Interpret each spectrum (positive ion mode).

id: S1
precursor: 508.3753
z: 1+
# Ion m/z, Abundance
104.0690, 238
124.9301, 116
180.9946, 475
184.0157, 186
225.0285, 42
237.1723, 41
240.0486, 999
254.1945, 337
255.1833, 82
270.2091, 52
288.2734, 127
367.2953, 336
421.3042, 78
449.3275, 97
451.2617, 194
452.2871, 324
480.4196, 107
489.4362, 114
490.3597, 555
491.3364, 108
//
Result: Ion formula probably C26H55NO6P+. Elutes at 1356 s.

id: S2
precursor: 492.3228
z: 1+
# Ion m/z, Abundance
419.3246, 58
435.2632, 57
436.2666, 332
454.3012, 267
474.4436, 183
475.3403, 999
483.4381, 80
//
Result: Ion formula probably C28H47NO4P+. This ion alone may not settle the call. Much of the strong signal is not assigned to this ion. Elutes at 1361 s.

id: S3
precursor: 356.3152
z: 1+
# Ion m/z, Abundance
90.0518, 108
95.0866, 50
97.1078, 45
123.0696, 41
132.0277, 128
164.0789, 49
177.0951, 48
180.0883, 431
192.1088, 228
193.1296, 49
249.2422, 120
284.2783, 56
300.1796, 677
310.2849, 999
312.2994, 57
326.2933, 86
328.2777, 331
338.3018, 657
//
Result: Composition C21H42NO3+; not identified further. Much of the strong signal is not assigned to this ion. Elutes at 1381 s.

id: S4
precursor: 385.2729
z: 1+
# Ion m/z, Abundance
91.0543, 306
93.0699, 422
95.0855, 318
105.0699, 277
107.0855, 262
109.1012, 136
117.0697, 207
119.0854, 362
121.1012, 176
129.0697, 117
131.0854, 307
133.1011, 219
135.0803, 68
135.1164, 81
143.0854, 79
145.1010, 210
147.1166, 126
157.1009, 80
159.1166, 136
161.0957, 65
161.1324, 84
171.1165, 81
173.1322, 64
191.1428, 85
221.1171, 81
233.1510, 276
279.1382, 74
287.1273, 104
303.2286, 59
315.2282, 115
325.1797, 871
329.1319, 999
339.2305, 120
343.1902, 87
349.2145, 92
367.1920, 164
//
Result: Fragment formulas: 119.0854 C9H11+, 93.0699 C7H9+. Ion formula probably C25H37O3+. (p = 0.67). Elutes at 1342 s.

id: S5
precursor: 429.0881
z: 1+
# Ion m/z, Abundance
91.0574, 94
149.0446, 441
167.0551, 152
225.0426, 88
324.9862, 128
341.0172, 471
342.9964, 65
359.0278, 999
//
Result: Likely siloxane background ion. (p = 0.95). Elutes at 1384 s.

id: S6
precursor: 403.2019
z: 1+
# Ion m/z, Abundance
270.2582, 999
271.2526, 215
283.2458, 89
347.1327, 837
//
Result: Ion formula probably C23H32O4P+. A better scan would help confirm this. Much of the strong signal is not assigned to this ion. Elutes at 1365 s.

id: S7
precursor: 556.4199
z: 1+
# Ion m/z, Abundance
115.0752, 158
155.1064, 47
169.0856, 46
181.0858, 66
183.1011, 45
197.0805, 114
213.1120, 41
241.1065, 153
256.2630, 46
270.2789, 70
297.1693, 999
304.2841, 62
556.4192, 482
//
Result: Ion formula probably C31H58NO7+. (p = 0.64). Elutes at 1354 s.

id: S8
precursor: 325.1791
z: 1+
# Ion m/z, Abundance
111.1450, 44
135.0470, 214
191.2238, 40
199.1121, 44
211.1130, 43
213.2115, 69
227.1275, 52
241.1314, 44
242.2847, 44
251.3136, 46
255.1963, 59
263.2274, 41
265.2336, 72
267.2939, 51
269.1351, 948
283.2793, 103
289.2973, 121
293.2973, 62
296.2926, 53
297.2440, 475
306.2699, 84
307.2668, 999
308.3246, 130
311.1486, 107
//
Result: Ion formula probably C21H25O3+. A better scan would help confirm this. Much of the strong signal is not assigned to this ion. Elutes at 1346 s.

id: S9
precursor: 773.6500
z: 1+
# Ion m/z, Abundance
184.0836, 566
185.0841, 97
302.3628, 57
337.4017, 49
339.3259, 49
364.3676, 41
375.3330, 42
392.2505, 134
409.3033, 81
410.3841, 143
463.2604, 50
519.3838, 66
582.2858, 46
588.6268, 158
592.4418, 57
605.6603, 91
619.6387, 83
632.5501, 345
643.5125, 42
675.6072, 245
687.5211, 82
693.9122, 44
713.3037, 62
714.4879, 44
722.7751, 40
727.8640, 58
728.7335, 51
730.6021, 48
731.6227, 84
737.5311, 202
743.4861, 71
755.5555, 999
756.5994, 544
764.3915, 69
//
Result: Composition C44H90N2O6P+; not identified further. A better scan would help confirm this. Elutes at 1374 s.

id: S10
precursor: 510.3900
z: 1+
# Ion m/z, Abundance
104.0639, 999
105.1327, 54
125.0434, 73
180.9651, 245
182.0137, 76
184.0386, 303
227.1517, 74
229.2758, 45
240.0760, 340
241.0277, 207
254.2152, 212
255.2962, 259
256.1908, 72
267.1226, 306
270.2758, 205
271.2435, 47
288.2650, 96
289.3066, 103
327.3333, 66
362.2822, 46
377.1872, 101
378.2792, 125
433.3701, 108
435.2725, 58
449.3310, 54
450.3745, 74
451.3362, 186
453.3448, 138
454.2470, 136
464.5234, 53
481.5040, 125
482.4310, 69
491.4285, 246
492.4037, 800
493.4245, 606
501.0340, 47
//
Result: Ion formula probably C26H57NO6P+. Elutes at 1389 s.

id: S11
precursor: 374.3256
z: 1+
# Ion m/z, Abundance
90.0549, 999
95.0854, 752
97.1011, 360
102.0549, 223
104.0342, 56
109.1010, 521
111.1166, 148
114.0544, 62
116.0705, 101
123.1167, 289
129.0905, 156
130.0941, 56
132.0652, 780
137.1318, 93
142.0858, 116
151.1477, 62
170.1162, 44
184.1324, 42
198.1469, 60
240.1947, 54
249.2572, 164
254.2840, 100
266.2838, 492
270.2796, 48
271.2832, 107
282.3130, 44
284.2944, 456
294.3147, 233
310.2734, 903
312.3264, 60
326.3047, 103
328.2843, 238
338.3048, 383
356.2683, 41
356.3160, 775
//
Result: Likely the lipid Cer 21:0;O3 (C21H43NO4, [M+H]+). (p = 0.85). Elutes at 1379 s.

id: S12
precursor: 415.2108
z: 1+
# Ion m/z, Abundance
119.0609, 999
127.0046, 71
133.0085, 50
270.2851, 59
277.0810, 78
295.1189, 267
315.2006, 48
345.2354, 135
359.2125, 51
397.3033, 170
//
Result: Ion formula probably C24H31O6+. A better scan would help confirm this. Much of the strong signal is not assigned to this ion. Elutes at 1355 s.

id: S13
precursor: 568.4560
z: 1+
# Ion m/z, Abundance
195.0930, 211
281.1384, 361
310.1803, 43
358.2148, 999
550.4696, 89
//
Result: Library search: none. Ranked ion formulas (unconfirmed): C33H62NO6+ 0.16. Elutes at 1377 s.

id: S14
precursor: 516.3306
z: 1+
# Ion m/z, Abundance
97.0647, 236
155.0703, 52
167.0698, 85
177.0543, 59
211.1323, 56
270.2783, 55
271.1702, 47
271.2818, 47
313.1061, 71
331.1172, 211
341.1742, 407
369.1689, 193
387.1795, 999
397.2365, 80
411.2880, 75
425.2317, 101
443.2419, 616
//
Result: Fragments: 443.2419 C26H35O6+, 387.1795 C22H27O6+, 341.1742 C21H25O4+, 331.1172 C18H19O6+, 167.0698 C9H11O3+, 97.0647 C6H9O+. Ion C30H46NO6+, likely [M+NH4]+ of C30H42O6; structure open. (p = 0.81). Elutes at 1391 s.

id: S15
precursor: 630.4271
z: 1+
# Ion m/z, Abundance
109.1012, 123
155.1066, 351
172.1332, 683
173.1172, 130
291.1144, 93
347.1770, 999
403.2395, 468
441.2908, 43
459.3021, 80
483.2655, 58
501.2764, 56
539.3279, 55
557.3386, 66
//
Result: Ion formula probably C37H61NO5P+. (p = 0.66). Elutes at 1394 s.

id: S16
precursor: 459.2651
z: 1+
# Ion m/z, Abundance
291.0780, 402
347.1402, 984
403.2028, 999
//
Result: Ion formula probably C27H40O4P+. (p = 0.54). Elutes at 1354 s.

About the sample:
Organism: Homo sapiens
Mass spectrometer: LTQ Orbitrap Velos
Preparation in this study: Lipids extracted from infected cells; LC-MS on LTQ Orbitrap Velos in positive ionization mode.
Treatment: mock infection
Method: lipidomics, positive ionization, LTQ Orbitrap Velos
Time: 48 h post-infection
Strain: 2B4
Dose: MOI 5
Material: cells
Data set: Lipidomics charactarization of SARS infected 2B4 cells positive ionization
